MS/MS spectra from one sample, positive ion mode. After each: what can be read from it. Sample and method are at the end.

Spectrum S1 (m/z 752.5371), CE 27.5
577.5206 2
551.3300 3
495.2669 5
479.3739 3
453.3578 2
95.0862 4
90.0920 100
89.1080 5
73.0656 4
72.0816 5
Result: Tentative formulas, best first: C48H70N3O4+, score 0.32. Low-mass fragments fit 90.0920 C4H12NO+, 72.0816 C4H10N+. Eluted at 634 s.

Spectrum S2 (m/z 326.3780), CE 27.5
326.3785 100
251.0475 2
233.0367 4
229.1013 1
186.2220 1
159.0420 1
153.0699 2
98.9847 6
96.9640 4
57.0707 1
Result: Low-mass fragments fit 57.0707 C4H9+. Eluted at 634 s.

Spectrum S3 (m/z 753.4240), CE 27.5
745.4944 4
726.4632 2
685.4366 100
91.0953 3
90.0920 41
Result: Tentative formulas, best first: C44H57N4O7+, score 0.11. Low-mass fragments fit 90.0920 C4H12NO+. Eluted at 635 s.

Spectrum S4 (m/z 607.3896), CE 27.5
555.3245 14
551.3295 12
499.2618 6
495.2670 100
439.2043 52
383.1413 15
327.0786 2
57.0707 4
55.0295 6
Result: Ion C38H56O4P+, likely [M+H]+ of C38H55O4P; structure open. Confidence 0.88. Eluted at 636 s.
Possible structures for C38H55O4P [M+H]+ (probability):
CC(C)(C)c1ccc(OP(=O)(Oc2ccc(C(C)(C)C)cc2C(C)(C)C)Oc2ccc(C(C)(C)C)cc2C(C)(C)C)cc1 (in silico): 0.16
(2-tert-butylphenyl) bis(2,4-ditert-butylphenyl) phosphate, CC(C)(C)c1ccc(OP(=O)(Oc2ccccc2C(C)(C)C)Oc2ccc(C(C)(C)C)cc2C(C)(C)C)c(C(C)(C)C)c1: 0.04
none of these: 0.80
Peaks:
m/z 57.0707 C4H9+
m/z 383.1413 C22H24O4P+
m/z 439.2043 C26H32O4P+
m/z 495.2670 C30H40O4P+
m/z 551.3295 C34H48O4P+ (C4H8 lost)

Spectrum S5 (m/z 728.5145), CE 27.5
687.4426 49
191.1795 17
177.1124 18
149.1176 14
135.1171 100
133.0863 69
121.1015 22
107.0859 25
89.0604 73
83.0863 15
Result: Best ion formula, uncertain: C36H74NO13+. This spectrum alone may not be enough to confirm it. Confidence 0.52. The spectrum may be mixed. Eluted at 637 s.
Possible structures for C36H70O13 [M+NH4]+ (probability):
CCCCCCCCCC(=O)OCCOCCOCCOCCOCCOCCOCCOCCOCCOCCOC(=O)CCCCC: 0.07
CCCCC(CC)C(=O)OCCOCCOCCOCCOCCOCCOCCOCCOCCOCCOC(=O)C(CC)CCCC: 0.05
CCCCCCCC(=O)OCCOCCOCCOCCOCCOCCOCCOCCOCCOCCOC(=O)C(CC)CCCC: 0.03
none of these: 0.85
Peaks:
m/z 83.0863 C6H11+
m/z 89.0604 C4H9O2+
m/z 107.0859 C8H11+
m/z 133.0863 C6H13O3+
m/z 177.1124 C8H17O4+
m/z 191.1795 C14H23+

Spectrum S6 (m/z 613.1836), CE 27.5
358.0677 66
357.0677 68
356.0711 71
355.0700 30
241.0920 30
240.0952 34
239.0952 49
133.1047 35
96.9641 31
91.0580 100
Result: Not annotated. Eluted at 639 s.

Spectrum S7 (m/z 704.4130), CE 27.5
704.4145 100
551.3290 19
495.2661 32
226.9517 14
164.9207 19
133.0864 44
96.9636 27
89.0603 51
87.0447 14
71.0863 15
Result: Low-mass fragments fit 133.0864 C6H13O3+, 89.0603 C4H9O2+, 87.0447 C4H7O2+, 71.0863 C5H11+. Possible markers: 133.0864 (polyethylene glycol unit), 89.0603 (polyethylene glycol unit). Eluted at 639 s.

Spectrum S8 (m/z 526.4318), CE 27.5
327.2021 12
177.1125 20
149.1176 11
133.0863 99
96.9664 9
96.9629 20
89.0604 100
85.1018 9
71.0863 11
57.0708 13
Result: Ion C27H60NO8+, likely [M+NH4]+ of C27H56O8; structure open. Class: Organooxygen compounds. Confidence 0.88. Eluted at 640 s.
Possible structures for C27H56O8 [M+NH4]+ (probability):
CCCCCCCCCCCCCOCCOCCOCCOCCOCCOCCOCCO: 0.13
CC(C)CCCCCCCCCCOCCOCCOCCOCCOCCOCCOCCO: 0.07
CCCCCCCCCCCC(C)OCCOCCOCCOCCOCCOCCOCCO (in silico): 0.04
none of these: 0.76
Peaks:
m/z 57.0708 C4H9+
m/z 71.0863 C5H11+
m/z 85.1018 C6H13+
m/z 327.2021 C14H31O8+

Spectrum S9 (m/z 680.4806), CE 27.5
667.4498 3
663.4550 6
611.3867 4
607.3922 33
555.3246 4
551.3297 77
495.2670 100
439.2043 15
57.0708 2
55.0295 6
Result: Tentatively Tris(2,4-di-tert-butylphenyl)phosphate, CC(C)(C)c1ccc(OP(=O)(Oc2ccc(C(C)(C)C)cc2C(C)(C)C)Oc2ccc(C(C)(C)C)cc2C(C)(C)C)c(C(C)(C)C)c1 or a related isomer (C42H63O4P, [M+NH4]+). Class: Organic phosphoric acids and derivatives. Confidence 0.64. Eluted at 640 s.
Possible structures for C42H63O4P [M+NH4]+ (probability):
Tris(2,4-di-tert-butylphenyl)phosphate, CC(C)(C)c1ccc(OP(=O)(Oc2ccc(C(C)(C)C)cc2C(C)(C)C)Oc2ccc(C(C)(C)C)cc2C(C)(C)C)c(C(C)(C)C)c1: 0.41
none of these: 0.59
Peaks:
m/z 439.2043 C26H32O4P+
m/z 495.2670 C30H40O4P+
m/z 551.3297 C34H48O4P+
m/z 607.3922 C38H56O4P+ (C4H11N lost)
m/z 663.4550 C42H64O4P+ (NH3 lost)

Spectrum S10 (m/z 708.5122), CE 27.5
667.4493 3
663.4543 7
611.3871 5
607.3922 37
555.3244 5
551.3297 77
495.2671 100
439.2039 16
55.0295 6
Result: Tentative formulas, best first: C46H66N3O3+, score 0.09. Low-mass fragments fit 55.0295 C2H3N2+. Eluted at 641 s.

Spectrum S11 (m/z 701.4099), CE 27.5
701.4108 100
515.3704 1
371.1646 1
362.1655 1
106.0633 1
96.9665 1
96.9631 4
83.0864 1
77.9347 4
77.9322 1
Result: Composition C42H63KO4P+; not identified further. Another ion of the same compound would help confirm this. Eluted at 641 s.

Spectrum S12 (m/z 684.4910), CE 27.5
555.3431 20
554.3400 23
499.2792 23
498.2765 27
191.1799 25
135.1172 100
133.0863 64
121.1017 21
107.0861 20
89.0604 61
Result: Best ion formula, uncertain: C34H70NO12+. Confidence 0.70. Eluted at 641 s.
Possible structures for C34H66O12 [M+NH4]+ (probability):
CC(C)CC(C)(C#CC(C)(CC(C)C)OCCOCCOCCOCCOCCO)OCCOCCOCCOCCOCCO: 0.34
none of these: 0.66
Peaks:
m/z 89.0604 C4H9O2+
m/z 107.0861 C8H11+
m/z 133.0863 C6H13O3+
m/z 191.1799 C14H23+

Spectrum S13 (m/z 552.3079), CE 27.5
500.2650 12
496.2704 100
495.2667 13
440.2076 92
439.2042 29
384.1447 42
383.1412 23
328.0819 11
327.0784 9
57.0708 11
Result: Tentative formulas, best first: C31H42N3O6+, score 0.25. The spectrum may be mixed. Eluted at 642 s.

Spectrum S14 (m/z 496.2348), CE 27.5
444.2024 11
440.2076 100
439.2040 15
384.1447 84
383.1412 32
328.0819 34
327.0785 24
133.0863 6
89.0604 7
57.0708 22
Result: Low-mass fragments fit 133.0863 C6H13O3+, 89.0604 C4H9O2+. Eluted at 642 s.

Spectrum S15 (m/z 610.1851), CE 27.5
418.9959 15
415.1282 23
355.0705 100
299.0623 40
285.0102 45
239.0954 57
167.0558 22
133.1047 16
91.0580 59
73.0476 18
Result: Reads as siloxane background ion. Confidence 0.95. Eluted at 646 s.

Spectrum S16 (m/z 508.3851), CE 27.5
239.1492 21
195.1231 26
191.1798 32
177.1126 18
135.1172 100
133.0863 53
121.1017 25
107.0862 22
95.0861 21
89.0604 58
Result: Ion C26H54NO8+, likely [M+NH4]+ of C26H50O8; structure open. Confidence 0.78. Eluted at 646 s.
Peaks:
m/z 89.0604 C4H9O2+
m/z 95.0861 C7H11+
m/z 107.0862 C8H11+
m/z 133.0863 C6H13O3+
m/z 177.1126 C8H17O4+
m/z 191.1798 C14H23+
m/z 195.1231 C8H19O5+
m/z 239.1492 C10H23O6+

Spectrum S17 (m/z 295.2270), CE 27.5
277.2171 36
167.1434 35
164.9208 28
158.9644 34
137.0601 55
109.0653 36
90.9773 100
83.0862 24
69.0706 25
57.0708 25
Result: Composition C18H31O3+; not identified further. Confidence 0.99. Eluted at 647 s.
Peaks:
m/z 57.0708 C4H9+
m/z 69.0706 C5H9+
m/z 83.0862 C6H11+
m/z 109.0653 C7H9O+
m/z 137.0601 C8H9O2+
m/z 167.1434 C11H19O+
m/z 277.2171 C18H29O2+ (H2O lost)

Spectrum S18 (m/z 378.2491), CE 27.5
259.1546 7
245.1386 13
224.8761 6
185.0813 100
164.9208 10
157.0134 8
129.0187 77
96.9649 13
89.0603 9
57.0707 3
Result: Likely Tributyl citrate, CCCCOC(=O)CC(O)(CC(=O)OCCCC)C(=O)OCCCC (C18H32O7, [M+NH4]+). Class: Carboxylic acids and derivatives. Confidence 0.72. Eluted at 650 s.
Possible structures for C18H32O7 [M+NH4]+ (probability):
Tributyl citrate, CCCCOC(=O)CC(O)(CC(=O)OCCCC)C(=O)OCCCC: 0.72
tris(2-methylpropyl) 2-hydroxypropane-1,2,3-tricarboxylate, CC(C)COC(=O)CC(O)(CC(=O)OCC(C)C)C(=O)OCC(C)C: 0.05
dibutyl 2-(1-butylperoxyethenyl)-2-hydroxybutanedioate, C=C(OOCCCC)C(O)(CC(=O)OCCCC)C(=O)OCCCC: 0.03
none of these: 0.20
Peaks:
m/z 89.0603 C4H9O2+
m/z 129.0187 C5H5O4+
m/z 157.0134 C6H5O5+
m/z 185.0813 C9H13O4+
m/z 245.1386 C12H21O5+ (*C(O)(CC(=O)OCCCC)C(=O)OCCCC)
m/z 259.1546 C13H23O5+

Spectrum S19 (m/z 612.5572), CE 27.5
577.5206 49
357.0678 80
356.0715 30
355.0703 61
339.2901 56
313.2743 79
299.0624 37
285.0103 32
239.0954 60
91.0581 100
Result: Composition C37H74NO5+; not identified further. Some main peaks are unassigned, so the spectrum may be mixed. The spectrum may be mixed. Eluted at 650 s.

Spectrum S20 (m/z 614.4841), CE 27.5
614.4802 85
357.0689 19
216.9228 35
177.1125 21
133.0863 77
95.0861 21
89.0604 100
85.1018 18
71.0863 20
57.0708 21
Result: Low-mass fragments fit 133.0863 C6H13O3+, 95.0861 C7H11+, 89.0604 C4H9O2+, 85.1018 C6H13+, 71.0863 C5H11+. Possible markers: 133.0863 (polyethylene glycol unit), 89.0604 (polyethylene glycol unit). Eluted at 651 s.

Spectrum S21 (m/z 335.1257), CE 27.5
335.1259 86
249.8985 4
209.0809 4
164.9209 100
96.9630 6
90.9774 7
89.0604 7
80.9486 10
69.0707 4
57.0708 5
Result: Composition C19H20NaO4+; not identified further. Another ion of the same compound would help confirm this. Some main peaks are unassigned, so the spectrum may be mixed. Eluted at 653 s.

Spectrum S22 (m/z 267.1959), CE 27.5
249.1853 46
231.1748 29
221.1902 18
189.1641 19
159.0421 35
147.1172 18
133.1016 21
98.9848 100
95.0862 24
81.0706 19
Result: Composition C16H27O3+; not identified further. Confidence 0.96. Eluted at 653 s.
Peaks:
m/z 81.0706 C6H9+
m/z 95.0862 C7H11+
m/z 133.1016 C10H13+
m/z 147.1172 C11H15+
m/z 189.1641 C14H21+ (C2H6O3 lost)
m/z 221.1902 C15H25O+ (CH2O2 lost)
m/z 231.1748 C16H23O+ (2 H2O lost)
m/z 249.1853 C16H25O2+ (H2O lost)

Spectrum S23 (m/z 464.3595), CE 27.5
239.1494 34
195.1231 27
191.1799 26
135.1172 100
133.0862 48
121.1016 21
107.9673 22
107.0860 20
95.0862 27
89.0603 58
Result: Best ion formula, uncertain: C24H50NO7+. This spectrum alone may not be enough to confirm it. Confidence 0.81. Eluted at 657 s.
Possible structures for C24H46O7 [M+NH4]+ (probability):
Tetraethylene glycol di(2-ethylhexanoate), CCCCC(CC)C(=O)OCCOCCOCCOCCOC(=O)C(CC)CCCC: 0.48
2-[2-[2-(2-octanoyloxyethoxy)ethoxy]ethoxy]ethyl octanoate, CCCCCCCC(=O)OCCOCCOCCOCCOC(=O)CCCCCCC: 0.03
none of these: 0.49
Peaks:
m/z 95.0862 C7H11+
m/z 107.0860 C8H11+
m/z 191.1799 C14H23+
m/z 195.1231 C8H19O5+
m/z 239.1494 C10H23O6+

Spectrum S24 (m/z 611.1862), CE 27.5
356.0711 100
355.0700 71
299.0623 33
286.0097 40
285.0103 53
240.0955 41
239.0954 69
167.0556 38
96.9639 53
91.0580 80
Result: No annotation. Eluted at 658 s.

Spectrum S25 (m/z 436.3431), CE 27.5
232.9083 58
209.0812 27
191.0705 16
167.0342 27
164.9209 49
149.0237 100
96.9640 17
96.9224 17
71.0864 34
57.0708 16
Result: Tentatively Diisononyl phthalate, CC(C)CCCCCCOC(=O)c1ccccc1C(=O)OCCCCCCC(C)C or a related isomer (C26H42O4, [M+NH4]+). Confidence 0.67. Eluted at 660 s.
Possible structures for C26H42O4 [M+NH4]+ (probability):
Diisononyl phthalate, CC(C)CCCCCCOC(=O)c1ccccc1C(=O)OCCCCCCC(C)C: 0.27
3-O-pentadecyl 1-O-propyl benzene-1,3-dicarboxylate, CCCCCCCCCCCCCCCOC(=O)c1cccc(C(=O)OCCC)c1: 0.03
Dinonyl phthalate, CCCCCCCCCOC(=O)c1ccccc1C(=O)OCCCCCCCCC: 0.03
Octyl decyl phthalate, CCCCCCCCCCOC(=O)c1ccccc1C(=O)OCCCCCCCC: 0.03
none of these: 0.64
Peaks:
m/z 57.0708 C4H9+
m/z 71.0864 C5H11+
m/z 149.0237 C8H5O3+
m/z 167.0342 C8H7O4+
m/z 191.0705 C11H11O3+
m/z 209.0812 C11H13O4+

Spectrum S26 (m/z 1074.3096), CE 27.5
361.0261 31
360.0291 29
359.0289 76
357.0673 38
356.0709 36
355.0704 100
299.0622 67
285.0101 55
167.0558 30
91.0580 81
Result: Reads as siloxane background ion. Confidence 0.95. Eluted at 661 s.

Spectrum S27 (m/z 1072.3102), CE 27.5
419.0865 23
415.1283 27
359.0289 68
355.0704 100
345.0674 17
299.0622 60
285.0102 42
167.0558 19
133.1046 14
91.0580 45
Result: Reads as siloxane background ion. Confidence 0.95. Eluted at 661 s.

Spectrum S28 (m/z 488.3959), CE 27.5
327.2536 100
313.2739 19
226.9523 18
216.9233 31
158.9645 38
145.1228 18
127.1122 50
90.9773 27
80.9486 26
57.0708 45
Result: Best ion formula, uncertain: C27H54NO6+. Eluted at 665 s.
Peaks:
m/z 57.0708 C4H9+
m/z 127.1122 C8H15O+
m/z 145.1228 C8H17O2+
m/z 327.2536 C19H35O4+

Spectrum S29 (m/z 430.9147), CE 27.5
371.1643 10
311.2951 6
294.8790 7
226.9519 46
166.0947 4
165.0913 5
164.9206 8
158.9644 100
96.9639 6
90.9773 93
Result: Reads as salt cluster ion (C6H6O12Na7+). Confidence 0.84. Eluted at 666 s.

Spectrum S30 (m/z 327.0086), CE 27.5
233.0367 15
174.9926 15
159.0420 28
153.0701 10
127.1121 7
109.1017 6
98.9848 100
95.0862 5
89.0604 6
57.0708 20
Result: Best ion formula, uncertain: C9H19Cl3O4P+. The spectrum may be mixed. Eluted at 666 s.

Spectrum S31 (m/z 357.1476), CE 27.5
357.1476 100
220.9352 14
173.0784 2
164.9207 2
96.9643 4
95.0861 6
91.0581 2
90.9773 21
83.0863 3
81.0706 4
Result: Low-mass fragments fit 95.0861 C7H11+, 83.0863 C6H11+, 81.0706 C6H9+. Eluted at 667 s.

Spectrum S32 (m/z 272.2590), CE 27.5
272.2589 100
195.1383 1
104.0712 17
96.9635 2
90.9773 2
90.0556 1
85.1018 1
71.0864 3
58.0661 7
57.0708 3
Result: Tentatively 2-(Dodecyldimethylammonio)acetate, CCCCCCCCCCCC[N+](C)(C)CC(=O)[O-] or a related isomer (C16H33NO2, [M+H]+). Confidence 0.70. Eluted at 668 s.
Possible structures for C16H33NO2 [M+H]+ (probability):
2-(Dodecyldimethylammonio)acetate, CCCCCCCCCCCC[N+](C)(C)CC(=O)[O-]: 0.70
none of these: 0.30
Peaks:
m/z 57.0708 C4H9+
m/z 58.0661 C3H8N+
m/z 71.0864 C5H11+
m/z 85.1018 C6H13+
m/z 90.0556 C3H8NO2+
m/z 104.0712 C4H10NO2+
m/z 272.2589 precursor

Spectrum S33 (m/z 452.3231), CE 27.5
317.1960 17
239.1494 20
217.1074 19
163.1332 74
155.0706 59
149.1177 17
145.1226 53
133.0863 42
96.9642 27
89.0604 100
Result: Likely Bis[2-(2-butoxyethoxy)ethyl] hexandioate, CCCCOCCOCCOC(=O)CCCCC(=O)OCCOCCOCCCC (C22H42O8, [M+NH4]+). Confidence 0.72. Eluted at 669 s.
Possible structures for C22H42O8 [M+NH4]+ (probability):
Bis[2-(2-butoxyethoxy)ethyl] hexandioate, CCCCOCCOCCOC(=O)CCCCC(=O)OCCOCCOCCCC: 0.72
none of these: 0.28
Peaks:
m/z 89.0604 C4H9O2+
m/z 133.0863 C6H13O3+
m/z 145.1226 C8H17O2+ (*CCOCCOCCCC)
m/z 155.0706 C8H11O3+
m/z 163.1332 C8H19O3+ (*OCCOCCOCCCC)
m/z 217.1074 C10H17O5+
m/z 239.1494 C10H23O6+

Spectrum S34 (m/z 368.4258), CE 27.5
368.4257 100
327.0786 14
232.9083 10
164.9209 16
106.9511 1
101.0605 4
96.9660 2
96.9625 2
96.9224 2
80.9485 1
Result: Best ion formula, uncertain: C25H54N+. Eluted at 669 s.

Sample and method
Organism or sample type: Homo sapiens
MS platform: Thermo Q Exactive Orbitrap
Material: adipose tissue
Clinical group: healthy
Extract: hexane phase (neutral lipids)
Run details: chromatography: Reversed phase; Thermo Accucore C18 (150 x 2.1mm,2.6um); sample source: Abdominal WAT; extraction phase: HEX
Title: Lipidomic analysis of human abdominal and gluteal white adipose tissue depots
